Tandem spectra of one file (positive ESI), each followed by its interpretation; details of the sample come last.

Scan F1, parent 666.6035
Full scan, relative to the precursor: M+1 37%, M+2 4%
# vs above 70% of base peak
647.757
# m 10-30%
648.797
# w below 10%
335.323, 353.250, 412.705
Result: Likely inorganic or metal-containing ion. Confidence 0.65. Retention 102.7 min. CE 35.

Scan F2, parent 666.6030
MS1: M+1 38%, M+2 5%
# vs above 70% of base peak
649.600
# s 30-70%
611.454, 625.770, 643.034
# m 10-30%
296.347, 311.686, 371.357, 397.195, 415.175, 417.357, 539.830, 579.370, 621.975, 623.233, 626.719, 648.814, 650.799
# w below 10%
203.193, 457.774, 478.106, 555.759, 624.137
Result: Tentative composition C41H80NO5+. Much of the strong signal is not assigned to this ion. Retention 102.2 min. CE 35.

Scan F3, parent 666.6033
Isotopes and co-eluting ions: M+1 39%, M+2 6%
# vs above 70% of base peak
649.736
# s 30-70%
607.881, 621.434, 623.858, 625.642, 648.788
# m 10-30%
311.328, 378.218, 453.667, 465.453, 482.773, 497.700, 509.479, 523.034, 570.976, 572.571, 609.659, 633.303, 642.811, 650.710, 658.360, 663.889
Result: Tentative composition C41H80NO5+. A better scan would help confirm this. Much of the strong signal is not assigned to this ion. Retention 103.4 min. CE 35.

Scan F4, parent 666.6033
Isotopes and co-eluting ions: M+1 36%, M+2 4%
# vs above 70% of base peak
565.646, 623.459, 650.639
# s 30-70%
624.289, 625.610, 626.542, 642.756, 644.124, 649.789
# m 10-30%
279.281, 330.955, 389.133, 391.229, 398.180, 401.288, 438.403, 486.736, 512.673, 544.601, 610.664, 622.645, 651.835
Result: Likely inorganic or metal-containing ion. Confidence 0.65. Retention 103.3 min. CE 35.

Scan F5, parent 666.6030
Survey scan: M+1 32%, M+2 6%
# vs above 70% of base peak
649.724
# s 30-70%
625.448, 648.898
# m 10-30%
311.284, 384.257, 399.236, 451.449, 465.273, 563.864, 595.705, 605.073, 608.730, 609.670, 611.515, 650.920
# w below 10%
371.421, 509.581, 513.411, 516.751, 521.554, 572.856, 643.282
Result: Tentative composition C41H80NO5+. A better scan would help confirm this. Much of the strong signal is not assigned to this ion. Retention 103.4 min. CE 35.

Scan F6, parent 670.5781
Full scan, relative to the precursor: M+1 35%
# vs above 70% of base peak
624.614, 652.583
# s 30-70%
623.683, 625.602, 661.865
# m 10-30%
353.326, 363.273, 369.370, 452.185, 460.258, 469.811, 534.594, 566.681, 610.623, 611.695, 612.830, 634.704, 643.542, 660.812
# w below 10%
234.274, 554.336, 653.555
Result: Likely inorganic or metal-containing ion. Confidence 0.65. Retention 102.7 min. CE 35.

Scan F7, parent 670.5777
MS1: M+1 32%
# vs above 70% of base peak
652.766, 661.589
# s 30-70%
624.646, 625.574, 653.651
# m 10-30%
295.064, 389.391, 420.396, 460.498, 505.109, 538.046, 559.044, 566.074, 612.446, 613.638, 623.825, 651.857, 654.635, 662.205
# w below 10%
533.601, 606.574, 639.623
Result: Likely inorganic or metal-containing ion. Confidence 0.65. Retention 102.1 min. CE 35.

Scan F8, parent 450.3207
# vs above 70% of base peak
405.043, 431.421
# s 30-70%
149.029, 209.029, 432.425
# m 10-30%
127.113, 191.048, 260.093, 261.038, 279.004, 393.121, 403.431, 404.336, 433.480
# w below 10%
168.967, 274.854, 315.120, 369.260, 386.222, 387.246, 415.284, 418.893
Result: Tentative composition C26H44NO5+. Much of the strong signal is not assigned to this ion. The spectrum may be mixed. Retention 102.2 min. CE 35.

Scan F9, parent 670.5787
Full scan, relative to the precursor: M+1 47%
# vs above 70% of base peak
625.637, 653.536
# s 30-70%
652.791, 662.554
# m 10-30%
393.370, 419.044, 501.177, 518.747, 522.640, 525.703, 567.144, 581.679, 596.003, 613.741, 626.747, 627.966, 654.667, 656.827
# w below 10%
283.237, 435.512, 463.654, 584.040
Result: Likely inorganic or metal-containing ion. Confidence 0.65. Retention 103.0 min. CE 35.

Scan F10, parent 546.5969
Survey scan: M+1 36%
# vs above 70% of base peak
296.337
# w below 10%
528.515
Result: Tentative composition C38H76N+. Much of the strong signal is not assigned to this ion. Retention 103.6 min. CE 35.

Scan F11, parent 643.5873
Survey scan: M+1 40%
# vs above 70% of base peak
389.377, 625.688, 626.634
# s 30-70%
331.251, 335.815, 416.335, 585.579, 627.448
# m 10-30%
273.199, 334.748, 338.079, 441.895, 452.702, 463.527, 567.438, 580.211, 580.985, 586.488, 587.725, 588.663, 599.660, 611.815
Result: Likely inorganic or metal-containing ion. Confidence 0.65. Retention 103.5 min. CE 35.

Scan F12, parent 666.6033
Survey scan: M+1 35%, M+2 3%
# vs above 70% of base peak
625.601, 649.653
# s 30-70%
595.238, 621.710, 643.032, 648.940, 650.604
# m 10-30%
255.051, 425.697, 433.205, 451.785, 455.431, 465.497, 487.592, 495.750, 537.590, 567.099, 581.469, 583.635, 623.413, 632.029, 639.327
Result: Tentative composition C41H80NO5+. A better scan would help confirm this. Much of the strong signal is not assigned to this ion. Retention 103.3 min. CE 35.

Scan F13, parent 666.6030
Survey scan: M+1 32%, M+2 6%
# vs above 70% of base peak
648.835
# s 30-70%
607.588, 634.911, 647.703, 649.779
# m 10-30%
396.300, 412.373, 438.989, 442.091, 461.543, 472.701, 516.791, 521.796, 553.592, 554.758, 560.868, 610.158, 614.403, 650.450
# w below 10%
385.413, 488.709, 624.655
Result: Tentative composition C41H80NO5+. A better scan would help confirm this. Much of the strong signal is not assigned to this ion. Retention 103.4 min. CE 35.

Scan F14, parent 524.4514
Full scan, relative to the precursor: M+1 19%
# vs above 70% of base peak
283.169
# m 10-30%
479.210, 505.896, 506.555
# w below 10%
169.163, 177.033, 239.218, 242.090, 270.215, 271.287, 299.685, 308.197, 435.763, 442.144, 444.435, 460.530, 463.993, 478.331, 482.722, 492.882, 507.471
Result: C28H62NO7+; most likely C28H58O7 as [M+NH4]+. No structure assigned. Retention 103.4 min. CE 35.

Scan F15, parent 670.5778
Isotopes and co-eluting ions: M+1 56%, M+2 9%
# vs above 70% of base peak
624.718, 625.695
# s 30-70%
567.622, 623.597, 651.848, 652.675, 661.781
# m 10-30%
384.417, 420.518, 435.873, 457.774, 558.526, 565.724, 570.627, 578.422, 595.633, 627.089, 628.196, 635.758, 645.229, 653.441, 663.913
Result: Likely inorganic or metal-containing ion. Confidence 0.65. Retention 102.7 min. CE 35.

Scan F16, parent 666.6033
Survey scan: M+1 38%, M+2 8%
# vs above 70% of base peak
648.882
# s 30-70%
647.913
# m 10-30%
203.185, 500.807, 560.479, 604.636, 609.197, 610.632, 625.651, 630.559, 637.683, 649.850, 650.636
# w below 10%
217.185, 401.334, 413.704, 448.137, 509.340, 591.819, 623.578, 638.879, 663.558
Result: Likely inorganic or metal-containing ion. Confidence 0.65. Retention 102.2 min. CE 35.

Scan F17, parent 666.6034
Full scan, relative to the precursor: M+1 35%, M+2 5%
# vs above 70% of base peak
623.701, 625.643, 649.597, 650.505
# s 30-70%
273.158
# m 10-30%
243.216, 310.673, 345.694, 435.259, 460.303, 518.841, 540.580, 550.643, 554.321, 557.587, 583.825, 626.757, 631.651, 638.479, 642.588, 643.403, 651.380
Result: Tentative composition C41H80NO5+. A better scan would help confirm this. Much of the strong signal is not assigned to this ion. Retention 103.3 min. CE 35.

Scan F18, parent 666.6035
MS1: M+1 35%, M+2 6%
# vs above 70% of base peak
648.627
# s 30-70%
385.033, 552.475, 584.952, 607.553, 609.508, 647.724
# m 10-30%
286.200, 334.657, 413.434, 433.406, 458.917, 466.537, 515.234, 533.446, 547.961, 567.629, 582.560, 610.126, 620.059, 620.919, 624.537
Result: Tentative composition C41H80NO5+. A better scan would help confirm this. Much of the strong signal is not assigned to this ion. Retention 103.4 min. CE 35.

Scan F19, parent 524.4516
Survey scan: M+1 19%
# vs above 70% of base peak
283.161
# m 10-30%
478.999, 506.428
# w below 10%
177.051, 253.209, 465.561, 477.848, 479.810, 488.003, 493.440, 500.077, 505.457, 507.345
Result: Tentative composition C28H62NO7+. A better scan would help confirm this. Retention 103.3 min. CE 35.

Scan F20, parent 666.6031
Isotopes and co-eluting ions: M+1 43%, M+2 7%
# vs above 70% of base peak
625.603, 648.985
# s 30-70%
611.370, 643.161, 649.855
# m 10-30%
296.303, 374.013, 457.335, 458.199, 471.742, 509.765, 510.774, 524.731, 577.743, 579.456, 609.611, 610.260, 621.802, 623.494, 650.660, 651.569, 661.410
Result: Tentative composition C41H80NO5+. Much of the strong signal is not assigned to this ion. Retention 102.1 min. CE 35.

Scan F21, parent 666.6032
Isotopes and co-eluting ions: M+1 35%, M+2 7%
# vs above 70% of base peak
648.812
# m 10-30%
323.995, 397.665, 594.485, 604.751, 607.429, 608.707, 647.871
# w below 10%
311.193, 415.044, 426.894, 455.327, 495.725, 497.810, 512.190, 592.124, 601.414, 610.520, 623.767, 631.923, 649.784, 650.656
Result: Likely inorganic or metal-containing ion. Confidence 0.65. Retention 103.5 min. CE 35.

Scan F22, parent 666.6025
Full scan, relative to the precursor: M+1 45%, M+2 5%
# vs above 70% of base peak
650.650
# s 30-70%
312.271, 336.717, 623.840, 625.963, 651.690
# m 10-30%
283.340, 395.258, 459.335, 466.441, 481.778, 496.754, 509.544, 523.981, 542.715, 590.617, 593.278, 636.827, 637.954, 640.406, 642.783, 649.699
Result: Likely inorganic or metal-containing ion. Confidence 0.65. Retention 102.9 min. CE 35.

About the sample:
Acquired on: LTQ-FT (Thermo Fisher Scientific)
Sample metadata: a blank or control run
Dataset: LC-MS analysis of parsley
